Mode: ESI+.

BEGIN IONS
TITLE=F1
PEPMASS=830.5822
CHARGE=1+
353.248 999 C24H33O2+
407.279 859 C24H39O5+
389.268 625 C24H37O4+
371.257 408 C24H35O3+
335.237 255 C24H31O+
354.252 251
390.272 188
408.283 185
243.138 140 C16H19O2+
307.241 133 C23H31+
372.262 114
271.169 113 C18H23O2+
245.154 66 C16H21O2+
424.309 53
369.245 46
336.241 45
583.042 42
317.226 41 C24H29+
END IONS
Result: [2M+NH4]+ of C24H38O5; a weak lead is 7-Ketodeoxycholic acid, CC(CCC(=O)O)C1CCC2C3C(=O)CC4CC(O)CCC4(C)C3CC(O)C12C or something close to it. Another ion of the same compound would help confirm this. Estimated probability 0.69. RT 240 s.

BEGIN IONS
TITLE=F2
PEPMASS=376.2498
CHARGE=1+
331.190 999 C20H27O4+ (C2H7N lost)
303.195 407 C19H27O3+ (C3H7NO lost)
332.193 286
285.183 253 C19H25O2+ (C3H9NO2 lost)
293.137 226
310.273 173
304.198 137
95.086 117 C7H11+
70.065 81
203.107 61 C13H15O2+ (C9H19NO2 lost)
109.101 54 C8H13+
275.127 52 C16H19O4+ (C6H15N lost)
267.174 51 C19H23O+ (C3H11NO3 lost)
69.070 49 C5H9+
81.070 45 C6H9+
211.111 44
85.065 43 C5H9O+
163.074 39
END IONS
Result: Ion C22H34NO4+, likely [M+NH4]+ of C22H30O4; structure open. A better scan would help confirm this. Estimated probability 0.72. RT 239 s.

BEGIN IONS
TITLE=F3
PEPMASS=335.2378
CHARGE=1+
209.133 999 C16H17+ (C8H14O lost)
227.143 636 C16H19O+ (C8H12 lost)
317.228 503 C24H29+ (H2O lost)
335.240 484 precursor
253.158 425 C18H21O+ (C6H10 lost)
299.164 365
270.192 224
210.136 195
316.199 176
235.148 145 C18H19+ (C6H12O lost)
318.231 143
95.086 125 C7H11+
228.146 115
271.204 110 C19H27O+ (C5H4 lost)
300.167 108
183.117 103 C14H15+ (C10H16O lost)
155.085 100 C12H11+ (C12H20O lost)
254.163 99
END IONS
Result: Tentative composition C24H31O+. Possibly formed in the source. Estimated probability 0.85. RT 239 s.

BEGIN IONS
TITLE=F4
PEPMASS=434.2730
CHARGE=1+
227.128 999 C12H19O4+
229.143 736 C12H21O4+
245.138 725 C12H21O5+ (C9H19NO3 lost)
399.237 501 C21H35O7+ (H2O + NH3 lost)
189.112 490 C9H17O4+
109.101 449 C8H13+
125.096 435 C8H13O+
97.101 259 C7H13+
67.055 215 C5H7+
400.242 182
173.117 161 C9H17O3+
83.086 80 C6H11+
171.101 69 C9H15O3+
155.107 59 C9H15O2+
246.141 55
107.086 54 C8H11+
81.070 52 C6H9+
95.086 50 C7H11+
END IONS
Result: Ion C21H40NO8+, likely [M+NH4]+ of C21H36O8; structure open. Estimated probability 0.97. RT 254 s.

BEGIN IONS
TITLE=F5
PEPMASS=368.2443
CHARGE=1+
217.159 999 C15H21O+ (C5H13NO4 lost)
287.200 798 C19H27O2+ (CH7NO3 lost)
305.210 551 C19H29O3+ (CH5NO2 lost)
263.164 448 C16H23O3+ (C4H11NO2 lost)
173.132 290 C13H17+ (C7H17NO5 lost)
159.117 268 C12H15+
72.081 263
288.202 263
349.321 245
245.190 225 C17H25O+ (C3H9NO4 lost)
337.096 221
199.148 205 C15H19+ (C5H15NO5 lost)
74.072 193
351.216 191 C20H31O5+ (NH3 lost)
332.294 181
218.163 176
269.189 167 C19H25O+ (CH9NO4 lost)
153.091 166 C9H13O2+
END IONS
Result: Tentative composition C20H34NO5+. A better scan would help confirm this. Estimated probability 0.84. RT 248 s.

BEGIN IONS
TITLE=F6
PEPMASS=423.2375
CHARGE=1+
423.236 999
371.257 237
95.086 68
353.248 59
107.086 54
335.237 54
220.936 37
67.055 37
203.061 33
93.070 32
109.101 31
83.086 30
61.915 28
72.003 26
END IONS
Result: By mass alone: 109.101 C8H13+, 107.086 C8H11+, 95.086 C7H11+, 93.070 C7H9+, 83.086 C6H11+, 67.055 C5H7+. No formula scored well. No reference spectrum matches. RT 244 s.

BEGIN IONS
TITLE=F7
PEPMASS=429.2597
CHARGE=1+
429.260 999 precursor
85.028 257 C4H5O2+
60.081 72
121.101 69 C9H13+
249.185 65 C16H25O2+ (C8H13NaO3 lost)
135.117 25 C10H15+
93.070 23 C7H9+
231.175 22 C16H23O+ (C8H15NaO4 lost)
133.101 21 C10H13+
137.096 21 C9H13O+
81.070 21 C6H9+
144.101 20
107.085 20 C8H11+
250.188 19
147.117 19 C11H15+
83.085 18 C6H11+
131.085 18 C10H11+
95.085 18 C7H11+
END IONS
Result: Ion C24H38NaO5+, likely [M+Na]+ of C24H38O5; structure open. A better scan would help confirm this. Estimated probability 0.89. RT 240 s.
Candidates for C24H38O5 [M+Na]+, with the chance of each: 3-Dehydrocholic acid, CC(CCC(=O)O)C1CCC2C3C(O)CC4CC(=O)CCC4(C)C3CC(O)C12C 0.21; 3alpha,6beta,7beta-Trihydroxy-5beta-chol-22-en-24-oic Acid, CC(C=CC(=O)O)C1CCC2C3C(O)C(O)C4CC(O)CCC4(C)C3CCC12C 0.05; something else 0.74

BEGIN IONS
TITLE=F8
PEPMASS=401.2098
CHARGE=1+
308.167 999 C17H26NO2S+ (C2H7NO3 lost)
222.185 905 C14H24NO+ (C5H9NO4S lost)
280.172 624 C16H26NOS+ (C3H7NO4 lost)
162.022 249 C5H8NO3S+
145.061 217 C5H9N2O3+
309.171 210
95.085 207 C7H11+
155.143 113 C10H19O+
81.070 112 C6H9+
223.189 112
179.049 107
109.101 102 C8H13+
85.028 100 C4H5O2+
299.032 88
154.032 87 C7H8NOS+
74.097 81 C4H12N+
223.169 77 C14H23O2+ (C5H10N2O3S lost)
76.022 74 C2H6NS+
END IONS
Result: Ion C19H33N2O5S+, likely [M+H]+ of C19H32N2O5S; structure open. Class: Carboxylic acids and derivatives. Estimated probability 0.78. RT 245 s.

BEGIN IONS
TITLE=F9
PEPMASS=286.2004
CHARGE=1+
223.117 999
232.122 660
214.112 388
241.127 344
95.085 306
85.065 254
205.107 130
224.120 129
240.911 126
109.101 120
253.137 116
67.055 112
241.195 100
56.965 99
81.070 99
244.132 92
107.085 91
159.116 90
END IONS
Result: Ion C15H28NO4+, likely [M+NH4]+ of C15H24O4; structure open. Much of the strong signal is not assigned to this ion. RT 253 s.

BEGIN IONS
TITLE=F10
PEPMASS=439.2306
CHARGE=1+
439.230 999 precursor
95.085 217 C7H11+
211.094 134 C9H16NaO4+
109.101 109 C8H13+
161.133 99 C12H17+
195.099 99 C9H16NaO3+
251.125 98 C12H20NaO4+ (C9H16O4 lost)
267.120 91 C12H20NaO5+ (C9H16O3 lost)
111.080 90 C7H11O+
133.101 48 C10H13+
135.116 46 C10H15+
421.346 45
201.163 44 C15H21+
107.086 41 C8H11+
243.195 39 C14H27O3+ (C7H9NaO5 lost)
159.117 37 C12H15+
267.206 36
268.207 34
END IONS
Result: Ion C21H36NaO8+, likely [M+Na]+ of C21H36O8; structure open. A better scan would help confirm this. Estimated probability 0.81. RT 254 s.

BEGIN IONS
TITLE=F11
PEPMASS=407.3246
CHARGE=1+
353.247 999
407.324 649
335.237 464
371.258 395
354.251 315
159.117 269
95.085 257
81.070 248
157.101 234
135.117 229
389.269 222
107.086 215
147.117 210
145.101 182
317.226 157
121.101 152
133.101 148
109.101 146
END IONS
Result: By mass alone: 159.117 C12H15+, 157.101 C12H13+, 147.117 C11H15+, 145.101 C11H13+, 135.117 C10H15+, 133.101 C10H13+, 121.101 C9H13+, 109.101 C8H13+, 107.086 C8H11+, 95.085 C7H11+, 81.070 C6H9+. No formula scored well. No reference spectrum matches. RT 253 s.

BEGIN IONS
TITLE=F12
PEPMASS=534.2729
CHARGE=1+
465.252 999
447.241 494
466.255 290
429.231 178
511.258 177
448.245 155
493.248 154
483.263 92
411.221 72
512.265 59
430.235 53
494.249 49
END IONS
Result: Ranked ion formulas (unconfirmed): C25H44NO9S+ (82% of fragment height). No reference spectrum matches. RT 242 s.

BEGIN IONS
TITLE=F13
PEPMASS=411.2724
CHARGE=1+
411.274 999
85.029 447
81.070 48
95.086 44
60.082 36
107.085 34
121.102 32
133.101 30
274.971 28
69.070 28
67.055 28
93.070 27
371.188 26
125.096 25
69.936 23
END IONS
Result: By mass alone: 133.101 C10H13+, 121.102 C9H13+, 107.085 C8H11+, 95.086 C7H11+, 93.070 C7H9+, 85.029 C4H5O2+, 81.070 C6H9+, 69.070 C5H9+, 67.055 C5H7+, 60.082 C3H10N+. Ranked ion formulas (unconfirmed): C23H39O6+ (77% of fragment height). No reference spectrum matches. RT 255 s.

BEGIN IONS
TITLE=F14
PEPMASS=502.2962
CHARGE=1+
502.297 999 precursor
62.061 71 C2H8NO+
173.132 65 C13H17+
175.946 53
228.047 46
95.085 45 C7H11+
109.101 45 C8H13+
133.101 44 C10H13+
97.029 40 C5H5O2+
85.028 40 C4H5O2+
172.074 39 C9H11NNaO+
61.024 38
472.273 36
107.085 33 C8H11+
91.929 32
END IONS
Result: Ion C27H45NNaO4S+, likely [M+Na]+ of C27H45NO4S; structure open. Class: Steroids and steroid derivatives. Another ion of the same compound would help confirm this. Estimated probability 0.89. RT 250 s.

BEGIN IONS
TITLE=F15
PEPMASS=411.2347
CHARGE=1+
411.234 999 precursor
85.029 143 C4H5O2+
195.100 45
121.101 40 C9H13+
109.101 38 C8H13+
251.127 33 C12H20NaO4+ (C8H16O3 lost)
81.070 33 C6H9+
229.145 33 C12H21O4+ (C8H15NaO3 lost)
133.101 32 C10H13+
371.185 30
125.096 30 C8H13O+
107.086 30 C8H11+
95.085 29 C7H11+
60.081 28
239.125 26 C11H20NaO4+ (C9H16O3 lost)
197.132 23 C15H17+
87.022 23
118.086 22
END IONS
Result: Ion C20H36NaO7+, likely [M+Na]+ of C20H36O7; structure open. A better scan would help confirm this. Estimated probability 0.92. RT 244 s.

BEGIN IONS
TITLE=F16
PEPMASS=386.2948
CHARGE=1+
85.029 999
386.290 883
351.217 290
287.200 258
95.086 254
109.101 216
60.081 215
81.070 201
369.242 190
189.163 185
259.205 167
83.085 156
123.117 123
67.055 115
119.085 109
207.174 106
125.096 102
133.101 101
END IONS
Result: By mass alone: 133.101 C10H13+, 123.117 C9H15+, 119.085 C9H11+, 109.101 C8H13+, 95.086 C7H11+, 85.029 C4H5O2+, 83.085 C6H11+, 81.070 C6H9+, 67.055 C5H7+, 60.081 C3H10N+. No formula scored well. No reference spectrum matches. RT 242 s.

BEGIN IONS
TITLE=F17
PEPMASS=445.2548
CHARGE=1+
445.256 999 precursor
427.246 363 C24H36NaO5+ (H2O lost)
74.060 238
428.248 121
121.101 38 C9H13+
197.788 37
211.086 34
384.054 31
196.086 30
309.143 29
306.363 29
END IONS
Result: Tentative composition C24H38NaO6+. Estimated probability 0.57. RT 251 s.

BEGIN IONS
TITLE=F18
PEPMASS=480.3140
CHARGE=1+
75.027 999 C3H7S+
335.236 360 C24H31O+ (C3H15NO3S lost)
92.053 333 C3H10NS+
462.303 326 C27H44NO3S+ (H2O lost)
444.293 227 C27H42NO2S+ (2 H2O lost)
480.315 219 precursor
426.282 184 C27H40NOS+ (3 H2O lost)
317.226 176 C24H29+ (C3H17NO4S lost)
353.248 152
336.240 129
463.307 118
227.144 100 C16H19O+
445.299 90
209.132 88 C16H17+
427.286 85
307.240 72
243.137 70 C16H19O2+
174.095 63 C8H16NOS+
END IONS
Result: [M+H]+ of C27H45NO4S; a weak lead is CSCCNC(=O)CCC(C)C1CCC2C3C(=O)CC4CC(O)CCC4(C)C3CC(O)C12C or something close to it. Class: Steroids and steroid derivatives. Estimated probability 0.52. RT 250 s.
Candidates for C27H45NO4S [M+H]+, with the chance of each: CSCCNC(=O)CCC(C)C1CCC2C3C(=O)CC4CC(O)CCC4(C)C3CC(O)C12C 0.32; something else 0.68

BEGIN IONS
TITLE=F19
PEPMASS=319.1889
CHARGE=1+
319.190 999 precursor
273.184 302 C18H25O2+ (CH2O2 lost)
81.070 278 C6H9+
255.174 269 C18H23O+ (CH2O2 + H2O lost)
95.086 241 C7H11+
150.063 240
159.116 233 C12H15+ (C7H12O4 lost)
233.118 226 C14H17O3+ (C5H10O lost)
107.085 223 C8H11+
251.127 202 C14H19O4+ (C5H8 lost)
301.181 188 C19H25O3+ (H2O lost)
301.213 150
187.111 137 C13H15O+ (C6H12O3 lost)
137.096 119 C9H13O+ (C10H14O3 lost)
151.075 116 C9H11O2+ (C10H16O2 lost)
93.070 109 C7H9+
205.122 106 C13H17O2+ (C6H10O2 lost)
177.127 95 C12H17O+ (C7H10O3 lost)
END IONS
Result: Tentative composition C19H27O4+. A better scan would help confirm this. Estimated probability 0.52. RT 244 s.

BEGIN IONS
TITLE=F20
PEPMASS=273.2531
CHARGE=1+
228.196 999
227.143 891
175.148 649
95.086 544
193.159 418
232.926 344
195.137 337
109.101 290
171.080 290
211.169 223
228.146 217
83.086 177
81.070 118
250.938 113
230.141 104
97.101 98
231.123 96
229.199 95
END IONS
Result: Mass differences fit C2H7N to 228.196. By mass alone: 97.101 C7H13+, 83.086 C6H11+. No formula scored well. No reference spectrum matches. RT 246 s.

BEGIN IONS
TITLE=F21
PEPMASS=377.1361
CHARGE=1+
377.136 999 precursor
151.075 43 C9H11O2+
257.081 33 C15H13O4+ (C6H9NaO lost)
315.196 30
81.070 27 C6H9+
182.199 23
86.946 23
139.109 22
95.086 22 C7H11+
END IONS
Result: Ion C21H22NaO5+, likely [M+Na]+ of C21H22O5; structure open. Estimated probability 0.70. RT 245 s.
Candidates for C21H22O5 [M+Na]+, with the chance of each: isoxanthohumol, COc1cc(O)c(CC=C(C)C)c2c1C(=O)CC(c1ccc(O)cc1)O2 0.36; Xanthoangelol D, C=C(C)C(O)Cc1c(OC)ccc(C(=O)C=Cc2ccc(O)cc2)c1O 0.07; 6-Methyl-8-prenylnaringenin, CC(C)=CCc1c(O)c(C)c(O)c2c1OC(c1ccc(O)cc1)CC2=O 0.04; COc1cc(O)c(C(C)=C(C)C)c2c1C(=O)CC(c1ccc(O)cc1)O2 0.04; something else 0.49

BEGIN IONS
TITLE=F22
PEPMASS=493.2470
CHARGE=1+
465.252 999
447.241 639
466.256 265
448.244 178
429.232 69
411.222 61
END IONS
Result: Mass differences fit CO to 465.252, CH2O2 to 447.241. No formula scored well. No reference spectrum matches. RT 258 s.

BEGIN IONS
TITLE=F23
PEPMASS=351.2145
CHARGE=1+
351.214 999 precursor
287.200 233 C19H27O2+ (CH2O2 + H2O lost)
217.159 174 C15H21O+ (C5H10O4 lost)
269.190 156 C19H25O+ (CH6O4 lost)
201.164 145 C15H21+ (C5H10O5 lost)
90.977 139
333.206 117 C20H29O4+ (H2O lost)
199.148 115 C15H19+ (C5H12O5 lost)
271.205 99 C19H27O+ (CH4O4 lost)
241.195 92 C18H25+ (C2H6O5 lost)
173.132 88 C13H17+ (C7H14O5 lost)
95.085 82 C7H11+
107.086 80 C8H11+
253.195 50 C19H25+ (CH6O5 lost)
259.205 47 C18H27O+ (C2H4O4 lost)
109.101 46 C8H13+
288.204 46
317.209 46
END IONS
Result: Ion C20H31O5+, likely [M+H]+ of C20H30O5; structure open. A better scan would help confirm this. Estimated probability 0.72. RT 244 s.

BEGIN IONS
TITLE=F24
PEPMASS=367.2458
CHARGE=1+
367.245 999 precursor
233.153 125 C15H21O2+ (C6H14O3 lost)
173.132 107 C13H17+ (C8H18O5 lost)
261.148 92
287.199 77 C19H27O2+ (C2H8O3 lost)
72.081 74
285.185 69 C19H25O2+ (C2H10O3 lost)
215.143 66
187.148 62 C14H19+ (C7H16O5 lost)
303.194 57 C19H27O3+ (C2H8O2 lost)
159.117 33 C12H15+
121.101 33 C9H13+
95.085 32 C7H11+
348.308 32
269.189 29 C19H25O+ (C2H10O4 lost)
237.146 28
85.028 27 C4H5O2+
71.086 25 C5H11+
END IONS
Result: Tentative composition C21H35O5+. A better scan would help confirm this. Estimated probability 0.72. RT 256 s.

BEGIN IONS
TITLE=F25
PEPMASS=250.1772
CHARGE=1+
250.177 999 precursor
59.050 184 C3H7O+ (C10H18NNaO lost)
193.086 39
231.138 34
57.070 34 C4H9+ (C9H16NNaO2 lost)
95.085 29 C7H11+ (C6H14NNaO2 lost)
175.075 28
109.101 25 C8H13+ (C5H12NNaO2 lost)
81.070 15 C6H9+ (C7H16NNaO2 lost)
121.101 15 C9H13+ (C4H12NNaO2 lost)
123.117 12 C9H15+ (C4H10NNaO2 lost)
133.101 11 C10H13+ (C3H12NNaO2 lost)
135.116 10 C10H15+ (C3H10NNaO2 lost)
119.086 9 C9H11+ (C4H14NNaO2 lost)
233.115 8
67.054 7 C5H7+ (C8H18NNaO2 lost)
205.122 7
79.054 7
END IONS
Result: [M+Na]+ of C13H25NO2; a weak lead is 13-aminotridec-8-enoic acid, NCCCCC=CCCCCCCC(=O)O or something close to it. Class: Fatty Acyls. Another ion of the same compound would help confirm this. Estimated probability 0.61. RT 244 s.

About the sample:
Organism or sample type: Mus musculus
Mass spectrometer: Q Exactive
Preparation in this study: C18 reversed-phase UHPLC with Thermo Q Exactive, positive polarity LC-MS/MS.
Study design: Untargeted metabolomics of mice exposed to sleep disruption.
Sample metadata: method: C18 reversed-phase UHPLC, positive mode, Q Exactive; strain: C57BL/6N; treatment: sleep disruption (group not specified)
Title: ONR MouseStudy
Accession: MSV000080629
